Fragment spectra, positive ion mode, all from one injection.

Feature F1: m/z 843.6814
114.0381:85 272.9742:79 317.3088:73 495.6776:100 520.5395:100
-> Best ion formula, uncertain: C51H96KO6+. Another ion of the same compound would help confirm this. Much of the strong signal is not assigned to this ion.

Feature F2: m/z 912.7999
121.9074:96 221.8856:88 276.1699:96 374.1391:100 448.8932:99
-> Best ion formula, uncertain: C58H106NO6+. Much of the strong signal is not assigned to this ion.

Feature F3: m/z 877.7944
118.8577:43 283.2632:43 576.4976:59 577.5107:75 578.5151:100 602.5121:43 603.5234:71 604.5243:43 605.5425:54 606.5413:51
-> Best ion formula, uncertain: C54H105N2O6+. Another ion of the same compound would help confirm this.

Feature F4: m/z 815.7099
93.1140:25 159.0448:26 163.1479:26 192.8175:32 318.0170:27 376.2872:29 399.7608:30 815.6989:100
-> Composition C50H96NaO6+; not identified further. Another ion of the same compound would help confirm this.

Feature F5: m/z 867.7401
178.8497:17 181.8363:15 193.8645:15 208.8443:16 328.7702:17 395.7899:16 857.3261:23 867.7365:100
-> Composition C54H100NaO6+; not identified further. Another ion of the same compound would help confirm this. Much of the strong signal is not assigned to this ion.

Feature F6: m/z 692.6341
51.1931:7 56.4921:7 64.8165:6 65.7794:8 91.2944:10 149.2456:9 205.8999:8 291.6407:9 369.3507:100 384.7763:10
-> Likely the lipid CE 20:3 (C47H78O2, [M+NH4]+). Estimated probability 0.90.
Annotated peaks: 369.3507 C27H45+

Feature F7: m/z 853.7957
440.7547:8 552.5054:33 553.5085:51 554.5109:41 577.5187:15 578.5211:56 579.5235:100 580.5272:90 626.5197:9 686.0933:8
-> Best ion formula, uncertain: C52H105N2O6+. Another ion of the same compound would help confirm this.

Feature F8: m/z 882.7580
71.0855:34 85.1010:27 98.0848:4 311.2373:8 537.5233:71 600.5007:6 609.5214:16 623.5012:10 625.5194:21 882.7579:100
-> No formula scored well. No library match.

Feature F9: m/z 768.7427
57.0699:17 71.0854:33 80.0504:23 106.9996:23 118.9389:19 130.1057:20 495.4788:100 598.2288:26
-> Best ion formula, uncertain: C48H98NO5+.

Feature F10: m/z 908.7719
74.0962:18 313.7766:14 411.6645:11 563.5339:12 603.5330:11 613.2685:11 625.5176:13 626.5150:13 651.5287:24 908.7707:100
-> Best ion formula, uncertain: C58H102NO6+.

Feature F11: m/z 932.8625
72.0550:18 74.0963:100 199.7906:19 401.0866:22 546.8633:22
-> Best ion formula, uncertain: C59H114NO6+. Likely class: Glycerolipids. Estimated probability 0.88.

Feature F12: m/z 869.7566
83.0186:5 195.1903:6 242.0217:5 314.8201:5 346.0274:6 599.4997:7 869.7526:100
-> Best ion formula, uncertain: C56H101O6+.

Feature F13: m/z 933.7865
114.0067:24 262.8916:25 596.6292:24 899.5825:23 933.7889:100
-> Composition C59H106NaO6+; not identified further. Another ion of the same compound would help confirm this.

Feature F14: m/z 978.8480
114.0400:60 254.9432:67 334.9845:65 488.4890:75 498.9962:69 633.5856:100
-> Best ion formula, uncertain: C63H112NO6+. Much of the strong signal is not assigned to this ion.

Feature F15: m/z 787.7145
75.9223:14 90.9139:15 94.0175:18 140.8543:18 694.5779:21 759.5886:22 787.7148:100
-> Composition C49H96NaO5+; not identified further. Another ion of the same compound would help confirm this. Much of the strong signal is not assigned to this ion.

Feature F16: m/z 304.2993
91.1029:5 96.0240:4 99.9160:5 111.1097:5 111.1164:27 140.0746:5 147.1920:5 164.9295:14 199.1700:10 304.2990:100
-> Best ion formula, uncertain: C21H38N+. A better scan would help confirm this.

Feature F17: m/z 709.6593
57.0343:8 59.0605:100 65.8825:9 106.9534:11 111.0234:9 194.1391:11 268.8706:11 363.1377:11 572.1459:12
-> Best ion formula, uncertain: C47H85N2O2+. Another ion of the same compound would help confirm this. Estimated probability 0.89.
Annotated peaks: 59.0605 C2H7N2+

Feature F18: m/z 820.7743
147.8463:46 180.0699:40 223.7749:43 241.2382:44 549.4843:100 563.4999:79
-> Best ion formula, uncertain: C52H102NO5+. Estimated probability 0.65.
Annotated peaks: 549.4843 C35H65O4+; 563.4999 C36H67O4+

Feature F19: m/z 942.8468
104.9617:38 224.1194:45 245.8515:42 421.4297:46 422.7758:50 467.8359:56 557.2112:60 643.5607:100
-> Composition C60H112NO6+; not identified further. Much of the strong signal is not assigned to this ion.

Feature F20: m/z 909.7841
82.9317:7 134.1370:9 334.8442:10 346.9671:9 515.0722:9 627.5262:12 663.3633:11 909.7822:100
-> Best ion formula, uncertain: C57H106NaO6+. Another ion of the same compound would help confirm this.

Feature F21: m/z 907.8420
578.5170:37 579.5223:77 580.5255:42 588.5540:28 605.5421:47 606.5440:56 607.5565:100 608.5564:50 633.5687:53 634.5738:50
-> Composition C56H111N2O6+; not identified further. Another ion of the same compound would help confirm this. Estimated probability 0.93.
Annotated peaks: 580.5255 C36H70NO4+; 588.5540 C35H74NO5+; 605.5421 C34H73N2O6+; 606.5440 C38H72NO4+; 608.5564 C38H74NO4+; 633.5687 C40H75NO4+•; 634.5738 C40H76NO4+

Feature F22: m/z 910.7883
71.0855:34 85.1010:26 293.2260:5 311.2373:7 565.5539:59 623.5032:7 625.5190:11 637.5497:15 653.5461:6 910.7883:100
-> No formula scored well. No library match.

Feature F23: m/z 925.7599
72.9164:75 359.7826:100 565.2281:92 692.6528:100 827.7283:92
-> Composition C57H106KO6+; not identified further. Another ion of the same compound would help confirm this. Much of the strong signal is not assigned to this ion.

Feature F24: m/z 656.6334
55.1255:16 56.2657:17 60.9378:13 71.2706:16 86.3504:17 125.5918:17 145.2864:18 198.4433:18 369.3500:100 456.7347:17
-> [M+NH4]+ of C44H78O2; probably CCCCCCCCCCCCCCCCC(=O)OC1CCC2(C)C(=CCC3C2CCC2(C)C(C(C)CCCC(C)C)CCC32)C1 or a near isomer. Much of the strong signal is not assigned to this ion.

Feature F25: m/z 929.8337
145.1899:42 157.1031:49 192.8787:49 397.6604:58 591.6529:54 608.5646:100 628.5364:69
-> Composition C59H110NO6+; not identified further. What was isolated is the M+1 isotope of that ion.

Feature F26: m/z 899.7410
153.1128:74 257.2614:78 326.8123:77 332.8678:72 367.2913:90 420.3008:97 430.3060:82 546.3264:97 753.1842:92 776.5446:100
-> Best ion formula, uncertain: C55H104KO6+. Another ion of the same compound would help confirm this. Much of the strong signal is not assigned to this ion.

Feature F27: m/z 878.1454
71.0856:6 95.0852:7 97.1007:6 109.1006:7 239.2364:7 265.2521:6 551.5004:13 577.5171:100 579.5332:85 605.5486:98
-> No formula scored well. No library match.

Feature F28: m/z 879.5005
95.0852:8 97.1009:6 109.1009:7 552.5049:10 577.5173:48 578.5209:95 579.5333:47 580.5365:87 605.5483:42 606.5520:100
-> No formula scored well. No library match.

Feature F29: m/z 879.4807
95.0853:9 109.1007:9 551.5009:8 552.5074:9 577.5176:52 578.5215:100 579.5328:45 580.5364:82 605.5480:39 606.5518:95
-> No formula scored well. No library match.

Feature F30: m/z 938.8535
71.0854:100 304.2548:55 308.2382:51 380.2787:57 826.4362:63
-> Best ion formula, uncertain: C61H112NO5+. Another ion of the same compound would help confirm this.

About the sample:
Source: Homo sapiens
MS platform: Thermo Q Exactive Orbitrap
Preparation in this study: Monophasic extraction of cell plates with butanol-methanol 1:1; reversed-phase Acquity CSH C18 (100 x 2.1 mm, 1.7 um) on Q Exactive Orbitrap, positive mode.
Extract: butanol-methanol 1:1
Strain: CWR22res
Genotype: empty vector control
Material: prostate cancer cells
Sample: condition: CWR22res_EV
Dataset: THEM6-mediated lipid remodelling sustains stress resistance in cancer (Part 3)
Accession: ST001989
